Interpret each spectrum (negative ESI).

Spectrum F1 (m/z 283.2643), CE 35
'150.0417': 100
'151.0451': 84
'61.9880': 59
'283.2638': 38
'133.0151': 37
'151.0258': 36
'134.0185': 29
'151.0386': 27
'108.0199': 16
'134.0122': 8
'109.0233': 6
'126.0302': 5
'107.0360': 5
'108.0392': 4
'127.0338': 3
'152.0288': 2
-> Ion formula probably C18H35O2-. Some main peaks are unassigned, so the spectrum may be mixed. The spectrum may be mixed. Retention time: 4.7 min.

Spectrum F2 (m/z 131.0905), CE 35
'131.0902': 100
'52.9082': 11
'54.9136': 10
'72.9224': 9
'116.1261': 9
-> Ion formula C6H12NO2-; adduct and structure open. The selected precursor is its M+1 isotope peak. Retention time: 4.7 min.

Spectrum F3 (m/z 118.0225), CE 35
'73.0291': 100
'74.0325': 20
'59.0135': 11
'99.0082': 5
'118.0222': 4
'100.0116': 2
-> [M-H]- of C4H6O4, probably Succinic acid, O=C(O)CCC(=O)O. The selected precursor is its M+1 isotope peak. (p = 0.81). Retention time: 4.7 min.

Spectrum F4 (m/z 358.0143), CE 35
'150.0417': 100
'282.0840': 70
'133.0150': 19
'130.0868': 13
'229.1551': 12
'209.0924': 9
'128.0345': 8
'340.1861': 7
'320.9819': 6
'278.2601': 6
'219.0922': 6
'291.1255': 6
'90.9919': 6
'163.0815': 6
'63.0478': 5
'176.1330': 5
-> Not annotated. Retention time: 4.7 min.

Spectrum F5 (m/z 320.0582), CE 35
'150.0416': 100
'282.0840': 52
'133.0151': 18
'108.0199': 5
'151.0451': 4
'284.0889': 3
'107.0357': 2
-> [M+Cl]- of C10H13N5O5, probably Guanosine, Nc1nc2c(ncn2C2OC(CO)C(O)C2O)c(=O)[nH]1. The selected precursor is its M+2 isotope peak. (p = 0.81). Retention time: 4.8 min.

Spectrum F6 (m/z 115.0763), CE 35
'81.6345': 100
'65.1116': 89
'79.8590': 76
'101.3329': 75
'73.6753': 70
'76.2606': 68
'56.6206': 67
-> Ion formula C6H11O2-; adduct and structure open. A better scan would help confirm this. Some main peaks are unassigned, so the spectrum may be mixed. Retention time: 4.8 min.

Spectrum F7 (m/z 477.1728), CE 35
'477.1718': 100 C19H29N2O12- precursor
'89.0241': 27 C3H5O3-
'282.0837': 27 C12H14N2O6-•
'150.0415': 22
'100.0398': 20 C4H6NO2-
'117.0188': 19 C4H5O4-
'274.0929': 11 C11H16NO7-
'150.0009': 8
'184.0607': 7 C8H10NO4-
'149.9768': 6
'90.0206': 6
'150.0086': 6
'136.8543': 5
-> Tentatively (NAG)(anNAM)-None, CC(=O)NC1C(OC2C3COC(O3)C(NC(C)=O)C2OC(C)C(=O)O)OC(CO)C(O)C1O (C19H30N2O12, [M-H]-). A better scan would help confirm this. (p = 0.61). Retention time: 4.8 min.
Possible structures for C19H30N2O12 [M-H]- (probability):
- (NAG)(anNAM)-None, CC(=O)NC1C(OC2C3COC(O3)C(NC(C)=O)C2OC(C)C(=O)O)OC(CO)C(O)C1O, p=0.61
- other, p=0.39

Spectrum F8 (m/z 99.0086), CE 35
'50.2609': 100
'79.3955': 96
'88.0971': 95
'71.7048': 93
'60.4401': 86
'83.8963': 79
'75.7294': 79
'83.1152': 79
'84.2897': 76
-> Ion formula C4H3O3-; adduct and structure open. This ion alone may not settle the call. Some main peaks are unassigned, so the spectrum may be mixed. Retention time: 4.8 min.

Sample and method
Sample origin: Vibrio cholerae
Acquired on: Thermo Fusion Orbitrap
Strain: N16961 background
Material: bacterial cells
Method: hilic neg
Sample: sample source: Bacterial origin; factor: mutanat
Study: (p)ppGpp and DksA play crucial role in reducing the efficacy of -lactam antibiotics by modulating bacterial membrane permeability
